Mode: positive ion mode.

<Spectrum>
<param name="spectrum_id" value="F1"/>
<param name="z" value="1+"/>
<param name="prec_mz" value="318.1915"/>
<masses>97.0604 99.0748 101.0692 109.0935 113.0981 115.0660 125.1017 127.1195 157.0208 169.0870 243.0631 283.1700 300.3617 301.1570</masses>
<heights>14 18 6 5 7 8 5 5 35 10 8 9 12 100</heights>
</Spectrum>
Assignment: Best ion formula, uncertain: C15H28NO6+. This scan alone may not settle the call. Much of the strong signal is not assigned to this ion. Eluted at 2.5 min.

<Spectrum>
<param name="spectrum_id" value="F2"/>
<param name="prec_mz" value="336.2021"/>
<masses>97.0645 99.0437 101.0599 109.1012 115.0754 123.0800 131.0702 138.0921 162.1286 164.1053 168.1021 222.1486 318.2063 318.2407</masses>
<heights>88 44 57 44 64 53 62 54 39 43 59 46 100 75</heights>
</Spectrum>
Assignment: Best ion formula, uncertain: C15H30NO7+. This ion alone may not settle the call. Eluted at 2.5 min.
Assigned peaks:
- 97.0645 C6H9O+
- 99.0437 C5H7O2+
- 101.0599 C5H9O2+
- 109.1012 C8H13+
- 115.0754 C6H11O2+
- 123.0800 C8H11O+
- 131.0702 C6H11O3+
- 138.0921 C8H12NO+
- 162.1286 C11H16N+
- 168.1021 C9H14NO2+
- 222.1486 C13H20NO2+

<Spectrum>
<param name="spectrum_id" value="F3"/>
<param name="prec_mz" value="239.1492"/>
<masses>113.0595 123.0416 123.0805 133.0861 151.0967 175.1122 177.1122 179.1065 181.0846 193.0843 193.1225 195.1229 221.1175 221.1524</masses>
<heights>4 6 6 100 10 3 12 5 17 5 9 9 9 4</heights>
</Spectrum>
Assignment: [M+H]+ of C10H22O6, probably pentaethylene glycol, OCCOCCOCCOCCOCCO. Eluted at 2.5 min.
Possible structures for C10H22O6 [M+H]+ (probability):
- pentaethylene glycol, OCCOCCOCCOCCOCCO: 88%
- not listed: 12%
Assigned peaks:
- 123.0805 C8H11O+
- 133.0861 C6H13O3+
- 151.0967 C6H15O4+ (C4H8O2 lost)
- 177.1122 C8H17O4+ (C2H6O2 lost)
- 195.1229 C8H19O5+ (C2H4O lost)

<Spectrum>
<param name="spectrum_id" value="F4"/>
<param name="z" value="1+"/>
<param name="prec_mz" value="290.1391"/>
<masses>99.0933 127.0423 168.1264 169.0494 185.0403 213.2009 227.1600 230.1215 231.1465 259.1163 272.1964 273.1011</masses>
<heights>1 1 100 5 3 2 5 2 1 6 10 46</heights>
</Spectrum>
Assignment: Best ion formula, uncertain: C16H20NO4+. This scan alone may not settle the call. Eluted at 2.6 min.

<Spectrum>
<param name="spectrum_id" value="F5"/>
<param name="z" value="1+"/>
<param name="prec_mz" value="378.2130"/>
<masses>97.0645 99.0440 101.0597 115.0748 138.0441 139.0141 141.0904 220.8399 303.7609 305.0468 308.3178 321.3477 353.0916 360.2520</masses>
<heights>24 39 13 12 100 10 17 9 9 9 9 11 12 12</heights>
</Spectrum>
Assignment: Best ion formula, uncertain: C17H32NO8+. This ion alone may not settle the call. Eluted at 2.6 min.

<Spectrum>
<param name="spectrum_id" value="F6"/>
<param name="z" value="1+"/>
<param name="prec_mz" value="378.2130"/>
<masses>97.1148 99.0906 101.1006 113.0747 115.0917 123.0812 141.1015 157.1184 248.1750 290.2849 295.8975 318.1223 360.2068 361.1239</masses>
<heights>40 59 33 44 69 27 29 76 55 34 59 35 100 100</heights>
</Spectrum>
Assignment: Low-mass fragments fit 123.0812 C8H11O+. Eluted at 2.6 min.

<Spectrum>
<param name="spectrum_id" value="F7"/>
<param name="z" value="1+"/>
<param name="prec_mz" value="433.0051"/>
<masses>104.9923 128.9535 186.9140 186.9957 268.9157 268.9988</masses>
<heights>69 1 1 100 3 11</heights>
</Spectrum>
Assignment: Likely salt cluster ion: C10H15O10Na6+. Eluted at 2.6 min.

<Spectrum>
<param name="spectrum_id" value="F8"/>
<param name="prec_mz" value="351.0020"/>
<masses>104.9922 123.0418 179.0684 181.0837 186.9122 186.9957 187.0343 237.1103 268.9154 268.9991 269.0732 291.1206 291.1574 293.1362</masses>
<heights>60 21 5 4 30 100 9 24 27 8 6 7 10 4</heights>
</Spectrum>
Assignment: Likely salt cluster ion: C8H12O8Na5+. This scan alone may not settle the call. Eluted at 2.6 min.

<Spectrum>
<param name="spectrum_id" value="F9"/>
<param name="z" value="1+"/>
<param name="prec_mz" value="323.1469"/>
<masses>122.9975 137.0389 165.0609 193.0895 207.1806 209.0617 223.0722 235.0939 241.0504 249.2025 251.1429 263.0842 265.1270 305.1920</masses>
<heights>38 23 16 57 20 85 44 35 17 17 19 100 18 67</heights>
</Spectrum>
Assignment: Best ion formula, uncertain: C15H24NaO6+. This scan alone may not settle the call. Eluted at 2.7 min.

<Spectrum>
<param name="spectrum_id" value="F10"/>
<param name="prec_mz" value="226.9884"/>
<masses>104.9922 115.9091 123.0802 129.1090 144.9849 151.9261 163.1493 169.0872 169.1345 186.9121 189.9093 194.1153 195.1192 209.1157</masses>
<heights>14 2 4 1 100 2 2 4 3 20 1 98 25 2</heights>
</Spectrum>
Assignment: Likely salt cluster ion: C4H7O5Na4+. This scan alone may not settle the call. Eluted at 2.7 min.

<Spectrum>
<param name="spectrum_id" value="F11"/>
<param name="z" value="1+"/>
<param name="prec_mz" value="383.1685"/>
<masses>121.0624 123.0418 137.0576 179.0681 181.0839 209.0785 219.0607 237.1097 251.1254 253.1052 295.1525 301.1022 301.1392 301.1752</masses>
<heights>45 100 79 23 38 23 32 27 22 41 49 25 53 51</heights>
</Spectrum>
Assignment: Best ion formula, uncertain: C17H28NaO8+. This scan alone may not settle the call. Eluted at 2.7 min.
Assigned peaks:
- 121.0624 C6H10NaO+
- 123.0418 C5H8NaO2+
- 137.0576 C6H10NaO2+
- 179.0681 C8H12NaO3+
- 181.0839 C8H14NaO3+
- 209.0785 C9H14NaO4+
- 237.1097 C11H18NaO4+
- 251.1254 C12H20NaO4+
- 253.1052 C11H18NaO5+
- 295.1525 C14H24NaO5+ (C3H4O3 lost)

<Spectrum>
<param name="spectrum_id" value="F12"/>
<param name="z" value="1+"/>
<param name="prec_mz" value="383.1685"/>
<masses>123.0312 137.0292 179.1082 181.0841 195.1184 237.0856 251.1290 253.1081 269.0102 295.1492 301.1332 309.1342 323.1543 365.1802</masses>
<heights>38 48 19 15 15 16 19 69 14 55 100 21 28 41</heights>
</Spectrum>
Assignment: Best ion formula, uncertain: C17H28NaO8+. This scan alone may not settle the call. Eluted at 2.7 min.

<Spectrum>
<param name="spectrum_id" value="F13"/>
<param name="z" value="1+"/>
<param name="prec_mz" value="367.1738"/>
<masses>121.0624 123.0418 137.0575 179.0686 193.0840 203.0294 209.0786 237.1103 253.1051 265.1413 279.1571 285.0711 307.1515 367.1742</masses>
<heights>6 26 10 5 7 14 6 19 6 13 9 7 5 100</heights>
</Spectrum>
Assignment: Ion C17H28NaO7+, likely [M+Na]+ of C17H28O7; structure open. This scan alone may not settle the call. Eluted at 2.7 min.
Assigned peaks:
- 121.0624 C6H10NaO+
- 123.0418 C5H8NaO2+
- 137.0575 C6H10NaO2+
- 179.0686 C8H12NaO3+
- 193.0840 C9H14NaO3+
- 209.0786 C9H14NaO4+
- 237.1103 C11H18NaO4+
- 253.1051 C11H18NaO5+
- 265.1413 C13H22NaO4+
- 279.1571 C14H24NaO4+ (C3H4O3 lost)
- 307.1515 C15H24NaO5+ (C2H4O2 lost)
- 367.1742 C17H28NaO7+ (precursor)

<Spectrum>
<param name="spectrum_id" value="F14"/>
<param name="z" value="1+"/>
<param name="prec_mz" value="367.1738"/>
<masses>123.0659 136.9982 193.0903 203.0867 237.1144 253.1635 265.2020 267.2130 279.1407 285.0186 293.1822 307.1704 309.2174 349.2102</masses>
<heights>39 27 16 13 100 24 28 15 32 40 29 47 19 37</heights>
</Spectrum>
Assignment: Best ion formula, uncertain: C17H28NaO7+. This scan alone may not settle the call. Eluted at 2.7 min.

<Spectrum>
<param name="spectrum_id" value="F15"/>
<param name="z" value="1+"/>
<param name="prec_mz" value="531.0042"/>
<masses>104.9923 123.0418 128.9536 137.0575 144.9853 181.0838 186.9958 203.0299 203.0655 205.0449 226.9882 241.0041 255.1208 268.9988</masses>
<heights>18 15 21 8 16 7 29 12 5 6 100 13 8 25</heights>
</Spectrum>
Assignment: Likely inorganic or metal-containing ion. This scan alone may not settle the call. Eluted at 2.7 min.

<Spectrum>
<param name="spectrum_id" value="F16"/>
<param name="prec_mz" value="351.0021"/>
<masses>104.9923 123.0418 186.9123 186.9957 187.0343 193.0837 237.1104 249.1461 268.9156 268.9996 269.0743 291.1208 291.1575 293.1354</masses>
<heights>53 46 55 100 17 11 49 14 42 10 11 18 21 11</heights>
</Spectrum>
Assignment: Likely salt cluster ion: C8H12O8Na5+. This scan alone may not settle the call. Eluted at 2.8 min.

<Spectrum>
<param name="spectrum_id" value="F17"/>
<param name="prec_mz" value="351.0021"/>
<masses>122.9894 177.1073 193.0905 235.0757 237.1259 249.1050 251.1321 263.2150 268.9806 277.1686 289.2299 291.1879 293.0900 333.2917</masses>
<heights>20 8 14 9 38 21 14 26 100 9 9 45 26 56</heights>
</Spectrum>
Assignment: Likely salt cluster ion: C8H12O8Na5+. This scan alone may not settle the call. Eluted at 2.8 min.

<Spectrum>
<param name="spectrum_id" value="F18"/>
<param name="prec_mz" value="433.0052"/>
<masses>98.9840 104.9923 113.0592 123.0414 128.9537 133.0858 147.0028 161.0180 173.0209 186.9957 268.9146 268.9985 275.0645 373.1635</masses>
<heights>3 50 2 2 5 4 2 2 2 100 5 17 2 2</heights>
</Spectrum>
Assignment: Likely salt cluster ion: C10H15O10Na6+. Eluted at 2.8 min.

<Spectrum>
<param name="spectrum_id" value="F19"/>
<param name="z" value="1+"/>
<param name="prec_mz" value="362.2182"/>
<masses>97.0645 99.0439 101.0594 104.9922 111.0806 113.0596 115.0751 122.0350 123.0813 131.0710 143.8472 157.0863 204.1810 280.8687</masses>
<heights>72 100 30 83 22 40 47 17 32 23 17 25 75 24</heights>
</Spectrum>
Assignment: Ion formula C17H32NO7+; adduct and structure open. This scan alone may not settle the call. Eluted at 2.8 min.
Possible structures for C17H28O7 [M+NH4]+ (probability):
- [6-oxo-6-(2-prop-2-enoyloxyethoxy)hexyl] 6-hydroxyhexanoate, C=CC(=O)OCCOC(=O)CCCCCOC(=O)CCCCCO: 9%
- C=CC(=O)OCCCOC(C1COC(C)(C)O1)C1COC(C)(C)O1: 4%
- not listed: 87%
Assigned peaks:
- 97.0645 C6H9O+
- 99.0439 C5H7O2+
- 101.0594 C5H9O2+
- 111.0806 C7H11O+
- 113.0596 C6H9O2+
- 115.0751 C6H11O2+
- 123.0813 C8H11O+
- 131.0710 C6H11O3+
- 157.0863 C8H13O3+

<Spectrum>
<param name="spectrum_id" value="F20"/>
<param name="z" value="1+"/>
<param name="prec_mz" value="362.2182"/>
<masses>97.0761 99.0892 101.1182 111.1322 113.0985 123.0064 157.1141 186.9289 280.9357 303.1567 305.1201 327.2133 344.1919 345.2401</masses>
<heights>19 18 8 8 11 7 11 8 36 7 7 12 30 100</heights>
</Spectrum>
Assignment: Best ion formula, uncertain: C17H32NO7+. This scan alone may not settle the call. Eluted at 2.8 min.

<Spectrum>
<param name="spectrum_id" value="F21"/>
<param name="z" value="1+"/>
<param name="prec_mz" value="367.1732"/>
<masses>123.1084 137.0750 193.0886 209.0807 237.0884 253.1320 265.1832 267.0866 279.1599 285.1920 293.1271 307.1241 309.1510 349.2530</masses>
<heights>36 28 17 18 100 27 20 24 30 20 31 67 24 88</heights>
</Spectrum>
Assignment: Best ion formula, uncertain: C17H28NaO7+. This scan alone may not settle the call. Eluted at 2.9 min.

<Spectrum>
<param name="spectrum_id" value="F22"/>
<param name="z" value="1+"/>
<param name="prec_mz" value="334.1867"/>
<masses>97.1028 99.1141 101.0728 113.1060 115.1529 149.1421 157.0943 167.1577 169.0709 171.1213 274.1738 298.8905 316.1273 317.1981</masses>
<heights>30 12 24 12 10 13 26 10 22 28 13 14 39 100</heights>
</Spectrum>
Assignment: Ion formula C15H28NO7+; adduct and structure open. This scan alone may not settle the call. Eluted at 2.9 min.

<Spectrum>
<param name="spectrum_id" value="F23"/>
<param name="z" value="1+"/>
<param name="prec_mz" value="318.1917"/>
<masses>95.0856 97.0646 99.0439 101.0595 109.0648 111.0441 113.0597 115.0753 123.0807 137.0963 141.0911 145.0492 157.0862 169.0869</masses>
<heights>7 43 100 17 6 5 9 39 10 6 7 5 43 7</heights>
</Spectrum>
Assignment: Ion C15H28NO6+, likely [M+NH4]+ of C15H24O6; structure open. Eluted at 2.9 min.
Possible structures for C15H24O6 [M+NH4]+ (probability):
- CC=COC1C(C2COC(C)(C)O2)OC2OC(C)(C)OC21: 11%
- not listed: 89%
Assigned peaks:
- 95.0856 C7H11+
- 97.0646 C6H9O+
- 99.0439 C5H7O2+
- 101.0595 C5H9O2+
- 109.0648 C7H9O+
- 111.0441 C6H7O2+
- 113.0597 C6H9O2+
- 115.0753 C6H11O2+
- 123.0807 C8H11O+
- 137.0963 C9H13O+
- 141.0911 C8H13O2+
- 145.0492 C6H9O4+
- 157.0862 C8H13O3+
- 169.0869 C9H13O3+

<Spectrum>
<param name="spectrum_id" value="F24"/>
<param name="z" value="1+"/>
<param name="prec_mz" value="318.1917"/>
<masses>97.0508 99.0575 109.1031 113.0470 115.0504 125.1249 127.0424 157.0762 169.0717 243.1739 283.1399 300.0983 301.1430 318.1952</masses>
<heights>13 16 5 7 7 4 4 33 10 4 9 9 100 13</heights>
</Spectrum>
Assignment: Ion formula C15H28NO6+; adduct and structure open. This scan alone may not settle the call. Much of the strong signal is not assigned to this ion. Eluted at 2.9 min.

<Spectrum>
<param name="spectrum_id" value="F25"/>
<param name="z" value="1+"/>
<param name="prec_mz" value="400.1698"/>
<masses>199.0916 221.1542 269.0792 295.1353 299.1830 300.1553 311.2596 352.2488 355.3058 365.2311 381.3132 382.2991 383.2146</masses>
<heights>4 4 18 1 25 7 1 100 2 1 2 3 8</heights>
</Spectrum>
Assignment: Ion formula C21H26N3O3S+; adduct and structure open. This scan alone may not settle the call. Eluted at 3.0 min.

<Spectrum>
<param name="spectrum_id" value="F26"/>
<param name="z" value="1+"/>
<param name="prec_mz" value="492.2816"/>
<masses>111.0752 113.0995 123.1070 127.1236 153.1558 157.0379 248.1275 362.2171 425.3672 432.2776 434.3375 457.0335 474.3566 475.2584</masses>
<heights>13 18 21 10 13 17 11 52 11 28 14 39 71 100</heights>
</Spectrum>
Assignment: Best ion formula, uncertain: C23H42NO10+. This scan alone may not settle the call. Eluted at 3.0 min.

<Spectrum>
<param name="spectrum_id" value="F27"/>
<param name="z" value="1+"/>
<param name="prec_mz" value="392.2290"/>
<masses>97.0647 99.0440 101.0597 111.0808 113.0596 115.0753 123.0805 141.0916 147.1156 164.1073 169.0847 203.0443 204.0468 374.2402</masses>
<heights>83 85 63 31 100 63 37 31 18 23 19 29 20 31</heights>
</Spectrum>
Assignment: Low-mass fragments fit 164.1073 C10H14NO+, 141.0916 C8H13O2+, 123.0805 C8H11O+, 115.0753 C6H11O2+, 113.0596 C6H9O2+, 111.0808 C7H11O+, 101.0597 C5H9O2+, 99.0440 C5H7O2+, 97.0647 C6H9O+. Eluted at 3.0 min.

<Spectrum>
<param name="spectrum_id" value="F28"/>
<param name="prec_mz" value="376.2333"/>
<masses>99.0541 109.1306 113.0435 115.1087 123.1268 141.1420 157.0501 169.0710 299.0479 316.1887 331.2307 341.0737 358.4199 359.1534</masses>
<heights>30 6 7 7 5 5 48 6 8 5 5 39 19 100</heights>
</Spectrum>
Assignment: Best ion formula, uncertain: C18H34NO7+. This scan alone may not settle the call. Much of the strong signal is not assigned to this ion. Eluted at 3.0 min.

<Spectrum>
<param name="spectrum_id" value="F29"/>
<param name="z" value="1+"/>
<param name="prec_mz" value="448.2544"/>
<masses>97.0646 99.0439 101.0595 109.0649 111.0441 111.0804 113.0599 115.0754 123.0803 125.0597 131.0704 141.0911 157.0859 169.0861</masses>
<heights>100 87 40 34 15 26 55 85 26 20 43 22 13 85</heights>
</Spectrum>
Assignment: Best ion formula, uncertain: C21H38NO9+. Eluted at 3.0 min.
Assigned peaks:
- 97.0646 C6H9O+
- 99.0439 C5H7O2+
- 101.0595 C5H9O2+
- 109.0649 C7H9O+
- 111.0441 C6H7O2+
- 111.0804 C7H11O+
- 113.0599 C6H9O2+
- 115.0754 C6H11O2+
- 123.0803 C8H11O+
- 125.0597 C7H9O2+
- 131.0704 C6H11O3+
- 141.0911 C8H13O2+
- 157.0859 C8H13O3+
- 169.0861 C9H13O3+

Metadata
Instrument: LTQ Velos ETD
Study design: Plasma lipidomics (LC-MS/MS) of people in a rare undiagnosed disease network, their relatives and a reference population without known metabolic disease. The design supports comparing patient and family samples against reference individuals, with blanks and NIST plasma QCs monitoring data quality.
Run type: pooled QC
Method: LC-MS/MS lipidomics positive mode
Study: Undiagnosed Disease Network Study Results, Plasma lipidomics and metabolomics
